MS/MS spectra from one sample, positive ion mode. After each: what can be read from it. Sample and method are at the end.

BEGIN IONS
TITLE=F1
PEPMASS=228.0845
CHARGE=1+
84.082 7 C5H10N+ loss of C3H5NaO5
86.097 9 C5H12N+ loss of C3H3NaO5
94.066 7 C6H8N+ loss of C2H7NaO5
96.081 10 C6H10N+ loss of C2H5NaO5
98.097 14 C6H12N+ loss of C2H3NaO5
100.077 8 C5H10NO+ loss of C3H5NaO4
108.081 7 C7H10N+ loss of CH5NaO5
115.087 13
122.097 7
124.037 9 C4H7NNaO2+ loss of C4H8O3
124.076 11 C7H10NO+ loss of CH5NaO4
136.076 7 C8H10NO+ loss of H5NaO4
142.086 11 C7H12NO2+ loss of CH3NaO3
150.091 21
154.086 7 C8H12NO2+ loss of H3NaO3
164.107 14
168.102 20
168.139 24
182.117 18
187.058 30 C6H12NaO5+ loss of C2H3N
192.102 7
192.138 15
196.058 30 C7H11NNaO4+ loss of CH4O
196.097 7
210.074 98 C8H13NNaO4+ loss of H2O
210.113 15
210.148 63
228.084 999 C8H15NNaO5+ (precursor)
END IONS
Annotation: Likely formula C8H15NO5 ([M+Na]+, ion C8H15NNaO5+). (p = 0.77). tR 0.6 min.

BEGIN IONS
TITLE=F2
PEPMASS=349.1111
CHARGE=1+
80.949 30
82.946 8
95.050 7 C6H7O+
110.060 6
134.060 6
152.072 6
164.921 30
167.070 6 C9H11O3+ loss of C3H11NaO7
173.042 41 C5H10NaO5+ loss of C7H12O5
173.078 9 C6H14NaO4+ loss of C6H8O6
180.066 6
187.058 21 C6H12NaO5+ loss of C6H10O5
199.021 6
203.053 27 C6H12NaO6+ loss of C6H10O4
217.070 9 C7H14NaO6+ loss of C5H8O4
217.105 82 C8H18NaO5+ loss of C4H4O5
259.079 6
289.088 8
289.117 9
305.111 7
313.144 6
317.083 11
317.113 11
331.099 43
331.133 14
331.165 7
332.154 8
349.110 999 C12H22NaO10+ (precursor)
END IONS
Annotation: Best ion formula, uncertain: C12H22NaO10+. A better scan would help confirm this. (p = 0.69). tR 0.7 min.
Possible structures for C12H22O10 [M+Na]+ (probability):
- OCC1OC(OC2C(CO)OCC(O)C2O)C(O)C(O)C1O 0.05
- beta-Glcp-(1->3)-Fucp, CC1OC(O)C(O)C(OC2OC(CO)C(O)C(O)C2O)C1O 0.04
- CC1OC(OC2C(O)C(O)C(O)C(O)C2O)C(O)C(O)C1O 0.04
- beta-Fucp-(1->3)-Glcp, CC1OC(OC2C(O)C(O)OC(CO)C2O)C(O)C(O)C1O 0.03
- CC1C(O)C(O)OC(OC2OC(CO)C(O)C(O)C2O)C1O 0.03
- other 0.81

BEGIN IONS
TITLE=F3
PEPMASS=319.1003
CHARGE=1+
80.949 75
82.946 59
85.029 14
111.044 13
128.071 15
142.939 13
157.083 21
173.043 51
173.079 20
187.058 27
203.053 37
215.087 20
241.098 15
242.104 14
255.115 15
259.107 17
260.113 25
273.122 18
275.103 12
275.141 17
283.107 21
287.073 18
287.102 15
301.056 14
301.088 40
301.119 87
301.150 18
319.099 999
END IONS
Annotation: Precursor loses C5H8O4 to 187.058, C6H10O4 to 173.043. Small ions: 128.071 C6H10NO2+, 111.044 C6H7O2+, 85.029 C4H5O2+. No formula scored well. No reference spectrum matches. tR 0.7 min.

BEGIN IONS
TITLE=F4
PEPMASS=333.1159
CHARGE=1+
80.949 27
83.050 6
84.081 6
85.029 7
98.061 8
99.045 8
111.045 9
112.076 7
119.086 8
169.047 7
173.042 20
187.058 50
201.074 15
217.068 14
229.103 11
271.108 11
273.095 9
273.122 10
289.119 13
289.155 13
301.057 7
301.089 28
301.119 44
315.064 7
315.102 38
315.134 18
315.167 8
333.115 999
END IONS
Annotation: Likely calcium adduct ion: CaC12H25N2O4S+. (p = 0.61). tR 0.7 min.

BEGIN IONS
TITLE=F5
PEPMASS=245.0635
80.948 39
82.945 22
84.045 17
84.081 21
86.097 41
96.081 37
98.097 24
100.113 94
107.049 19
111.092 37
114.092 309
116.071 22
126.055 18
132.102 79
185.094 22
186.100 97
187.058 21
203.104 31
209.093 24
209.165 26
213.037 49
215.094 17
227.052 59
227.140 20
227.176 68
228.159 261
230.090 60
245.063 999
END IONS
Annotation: Precursor loses CH4O to 213.037. Small ions: 126.055 C6H8NO2+, 107.049 C7H7O+, 84.045 C4H6NO+. No formula scored well. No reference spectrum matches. tR 0.7 min.

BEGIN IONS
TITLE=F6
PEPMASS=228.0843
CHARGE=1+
84.081 10 C5H10N+ loss of C3H5NaO5
93.070 10 C7H9+ loss of CH6NNaO5
94.065 10 C6H8N+ loss of C2H7NaO5
96.081 14 C6H10N+ loss of C2H5NaO5
98.097 13 C6H12N+ loss of C2H3NaO5
110.060 10 C6H8NO+ loss of C2H7NaO4
112.112 14
124.037 10 C4H7NNaO2+ loss of C4H8O3
125.071 11
126.055 10 C6H8NO2+ loss of C2H7NaO3
136.076 11 C8H10NO+ loss of H5NaO4
142.086 10 C7H12NO2+ loss of CH3NaO3
150.091 14
154.086 13 C8H12NO2+ loss of H3NaO3
164.107 12
168.065 14
168.102 20
168.138 30
182.117 23
186.149 16
187.058 34 C6H12NaO5+ loss of C2H3N
192.064 11
192.138 12
196.058 41 C7H11NNaO4+ loss of CH4O
210.074 116 C8H13NNaO4+ loss of H2O
210.112 13
210.148 74
228.084 999 C8H15NNaO5+ (precursor)
END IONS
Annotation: Likely formula C8H15NO5 ([M+Na]+, ion C8H15NNaO5+). (p = 0.77). tR 0.8 min.

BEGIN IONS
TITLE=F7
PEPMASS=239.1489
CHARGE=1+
84.081 41
89.060 999 C4H9O2+ from *CCOCCO
133.086 426 C6H13O3+ from *CCOCCOCCO
END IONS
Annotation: Likely pentaethylene glycol, OCCOCCOCCOCCOCCO (C10H22O6, [M+H]+). Class: Organooxygen compounds. (p = 0.84). tR 0.9 min.
Possible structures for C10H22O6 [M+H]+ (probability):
- pentaethylene glycol, OCCOCCOCCOCCOCCO 0.84
- other 0.16

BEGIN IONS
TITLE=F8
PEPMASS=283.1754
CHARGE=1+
89.060 999 C4H9O2+ from *CCOCCO
95.086 45 C7H11+ loss of C5H16O7
107.086 46 C8H11+ loss of C4H16O7
111.044 45 C6H7O2+ loss of C6H20O5
133.086 417 C6H13O3+ from *CCOCCOCCO
149.096 40 C10H13O+ loss of C2H14O6
163.076 55
177.113 73 C8H17O4+ from *CCOCCOCCOCCO
191.107 40
237.126 42
265.119 142
266.102 41
END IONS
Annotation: Likely Hexaethylene glycol, OCCOCCOCCOCCOCCOCCO (C12H26O7, [M+H]+). Class: Organooxygen compounds. (p = 0.79). tR 0.9 min.
Possible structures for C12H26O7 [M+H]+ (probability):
- Hexaethylene glycol, OCCOCCOCCOCCOCCOCCO 0.79
- other 0.21

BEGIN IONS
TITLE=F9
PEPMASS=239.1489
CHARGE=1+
89.060 999 C4H9O2+ from *CCOCCO
133.086 389 C6H13O3+ from *CCOCCOCCO
END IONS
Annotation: Likely pentaethylene glycol, OCCOCCOCCOCCOCCO (C10H22O6, [M+H]+). Class: Organooxygen compounds. (p = 0.83). tR 1.0 min.
Possible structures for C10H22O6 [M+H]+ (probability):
- pentaethylene glycol, OCCOCCOCCOCCOCCO 0.83
- other 0.17

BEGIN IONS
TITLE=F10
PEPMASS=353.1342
85.029 86 C4H5O2+
95.050 54 C6H7O+
97.029 68 C5H5O2+
99.045 65 C5H7O2+
110.060 61 C6H8NO+
111.044 66 C6H7O2+
127.039 91 C6H7O3+
133.065 52 C9H9O+
136.076 69 C8H10NO+
138.055 55 C7H8NO2+
141.055 68 C7H9O3+
152.071 63 C8H10NO2+
243.100 57
245.129 55 C14H17N2O2+ loss of C2H4O5
246.113 89 C14H16NO3+ loss of C2H5NO4
261.125 64 C14H17N2O3+ loss of C2H4O4
289.117 107 C12H19NO7+•
291.135 100 C15H19N2O4+ loss of CH2O3
293.113 52
307.091 94
307.130 139 C15H19N2O5+ loss of CH2O2
317.113 161
318.098 68 C16H16NO6+ loss of H2O + NH3
335.086 236
335.124 434 C16H19N2O6+ loss of H2O
335.160 70
336.114 90
353.135 999 C16H21N2O7+ (precursor)
END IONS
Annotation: Best ion formula, uncertain: C16H21N2O7+. (p = 0.85). tR 1.0 min.

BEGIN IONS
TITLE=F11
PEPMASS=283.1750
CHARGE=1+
89.060 999 C4H9O2+ from *CCOCCO
111.044 72 C6H7O2+ loss of C6H20O5
133.086 476 C6H13O3+ from *CCOCCOCCO
177.113 72 C8H17O4+ from *CCOCCOCCOCCO
223.110 41
237.127 51
247.108 49
265.083 55
265.119 176
266.104 47
END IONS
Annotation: Likely Hexaethylene glycol, OCCOCCOCCOCCOCCOCCO (C12H26O7, [M+H]+). Class: Organooxygen compounds. (p = 0.80). tR 1.0 min.
Possible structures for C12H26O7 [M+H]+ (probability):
- Hexaethylene glycol, OCCOCCOCCOCCOCCOCCO 0.80
- other 0.20

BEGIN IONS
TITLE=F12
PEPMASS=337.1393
83.050 51 C5H7O+
85.029 79 C4H5O2+
87.045 63 C4H7O2+
95.050 42 C6H7O+
97.029 45 C5H5O2+
99.044 63 C5H7O2+
110.060 33 C6H8NO+
111.045 71 C6H7O2+
113.060 35 C6H9O2+
127.039 37 C6H7O3+
145.086 64 C7H13O3+ loss of C9H8N2O3
145.101 34 C11H13+ loss of C5H8N2O6
202.086 35 C12H12NO2+ loss of C4H9NO4
232.097 33 C13H14NO3+ loss of C3H7NO3
246.113 34 C14H16NO3+ loss of C2H5NO3
273.085 39
274.106 32
277.119 45 C14H17N2O4+ loss of C2H4O2
291.096 66
291.134 77
293.151 34 C15H21N2O4+ loss of CO2
301.117 63
302.100 40
319.092 131
319.129 276
319.165 96
320.119 45
337.141 999 C16H21N2O6+ (precursor)
END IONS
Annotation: Best ion formula, uncertain: C16H21N2O6+. A better scan would help confirm this. (p = 0.72). tR 1.1 min.

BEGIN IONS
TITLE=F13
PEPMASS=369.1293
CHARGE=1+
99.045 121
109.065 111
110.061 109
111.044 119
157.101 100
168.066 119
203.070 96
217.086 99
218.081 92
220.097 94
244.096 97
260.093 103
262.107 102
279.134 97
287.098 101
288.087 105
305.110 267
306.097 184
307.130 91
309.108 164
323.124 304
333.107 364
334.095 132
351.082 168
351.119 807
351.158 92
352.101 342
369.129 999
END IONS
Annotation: Precursor loses CH2O2 to 323.124. Small ions: 168.066 C8H10NO3+, 111.044 C6H7O2+, 110.061 C6H8NO+, 109.065 C7H9O+, 99.045 C5H7O2+. No formula scored well. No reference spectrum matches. tR 1.1 min.

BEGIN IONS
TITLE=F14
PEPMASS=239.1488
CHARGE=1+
89.060 999 C4H9O2+ from *CCOCCO
133.086 422 C6H13O3+ from *CCOCCOCCO
177.113 42 C8H17O4+ from *CCOCCOCCOCCO
END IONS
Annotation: Likely pentaethylene glycol, OCCOCCOCCOCCOCCO (C10H22O6, [M+H]+). Class: Organooxygen compounds. (p = 0.84). tR 1.1 min.
Possible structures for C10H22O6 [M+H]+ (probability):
- pentaethylene glycol, OCCOCCOCCOCCOCCO 0.84
- other 0.16

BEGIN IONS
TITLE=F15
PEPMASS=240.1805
89.060 937 C4H9O2+ loss of C6H17NO3
90.064 242
99.044 44 C5H7O2+ loss of C5H19NO3
103.039 363 C4H7O3+ loss of C6H19NO2
107.071 48 C4H11O3+ from *OCCOCCO
133.086 392
134.089 148
148.075 44
150.092 43
151.096 68 C6H15O4+ from *OCCOCCOCCO
152.071 45
166.086 77
176.070 49
176.107 53
177.112 76 C8H17O4+ loss of C2H9NO
180.065 58
180.102 45
194.081 78
194.118 58
195.123 999 C8H19O5+ loss of C2H7N
204.102 62
222.039 48
222.075 207
222.109 115
222.147 104
223.108 67
END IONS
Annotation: Likely 3,6,9,12-Tetraoxatetradecan-1-ol, CCOCCOCCOCCOCCO (C10H22O5, [M+NH4]+). A better scan would help confirm this. (p = 0.72). tR 1.1 min.
Possible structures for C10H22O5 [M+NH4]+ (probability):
- 3,6,9,12-Tetraoxatetradecan-1-ol, CCOCCOCCOCCOCCO 0.72
- other 0.28

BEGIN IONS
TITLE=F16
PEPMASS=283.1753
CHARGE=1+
89.060 999 C4H9O2+ from *CCOCCO
133.086 409 C6H13O3+ from *CCOCCOCCO
177.113 83 C8H17O4+ from *CCOCCOCCOCCO
237.125 49
247.109 69
265.083 62
265.119 174
END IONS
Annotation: Likely Hexaethylene glycol, OCCOCCOCCOCCOCCOCCO (C12H26O7, [M+H]+). Class: Organooxygen compounds. (p = 0.79). tR 1.2 min.
Possible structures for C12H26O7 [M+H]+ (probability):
- Hexaethylene glycol, OCCOCCOCCOCCOCCOCCO 0.79
- other 0.21

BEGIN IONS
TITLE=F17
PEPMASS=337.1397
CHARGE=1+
83.050 38 C5H7O+
85.029 55 C4H5O2+
87.045 55 C4H7O2+
97.029 50 C5H5O2+
99.045 47 C5H7O2+
111.045 28 C6H7O2+
119.086 30 C9H11+
122.060 28 C7H8NO+
136.076 36 C8H10NO+
143.086 39 C11H11+ loss of C5H10N2O6
145.086 72 C7H13O3+ loss of C9H8N2O3
147.080 47 C10H11O+ loss of C6H10N2O5
173.096 33 C12H13O+ loss of C4H8N2O5
201.090 33
217.086 29 C13H13O3+ loss of C3H8N2O3
273.084 51
273.118 39
275.139 54 C15H19N2O3+ loss of CH2O3
277.117 47
291.096 84
291.133 96
301.118 72
319.092 113
319.129 285 C16H19N2O5+ loss of H2O
319.166 179
320.078 32
320.118 65
337.141 999 C16H21N2O6+ (precursor)
END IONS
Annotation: Best ion formula, uncertain: C16H21N2O6+. A better scan would help confirm this. (p = 0.67). tR 1.2 min.

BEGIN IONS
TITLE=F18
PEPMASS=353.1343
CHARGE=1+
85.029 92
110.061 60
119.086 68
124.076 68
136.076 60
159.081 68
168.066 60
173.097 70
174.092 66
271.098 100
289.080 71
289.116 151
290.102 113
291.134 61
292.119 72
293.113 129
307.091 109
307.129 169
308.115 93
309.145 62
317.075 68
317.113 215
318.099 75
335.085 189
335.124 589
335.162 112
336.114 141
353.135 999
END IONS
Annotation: Best ion formula, uncertain: C16H21N2O7+. tR 1.2 min.

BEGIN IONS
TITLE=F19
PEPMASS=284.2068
87.045 87 C4H7O2+ loss of C8H23NO4
89.060 858 C4H9O2+ loss of C8H21NO4
90.064 66
96.045 42
98.061 43
103.039 265 C4H7O3+ loss of C8H23NO3
103.076 80 C5H11O2+ loss of C7H19NO4
133.086 654 C6H13O3+ loss of C6H17NO3
134.089 51
140.071 43
147.065 47 C6H11O4+ loss of C6H19NO2
150.091 43 C9H12NO+ loss of C3H18O5
151.097 60 C6H15O4+ loss of C6H15NO2
177.112 85
178.086 60
192.065 50
206.080 50
220.098 75
221.102 89
224.093 60
238.108 116
238.144 67
239.149 999 C10H23O6+ loss of C2H7N
248.093 91
266.068 50
266.100 166
266.141 118
266.175 45
END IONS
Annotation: Likely formula C12H26O6 ([M+NH4]+, ion C12H30NO6+). (p = 0.88). tR 1.2 min.

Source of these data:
Source given for the study: environmental samples
Mass spectrometer: Q Exactive
Preparation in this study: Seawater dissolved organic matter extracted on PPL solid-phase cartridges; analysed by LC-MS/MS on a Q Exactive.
Sample: extract: PPL solid phase extraction; material: seawater dissolved organic matter (PPL extract); setting: coastal survey (MBHUI)
Study: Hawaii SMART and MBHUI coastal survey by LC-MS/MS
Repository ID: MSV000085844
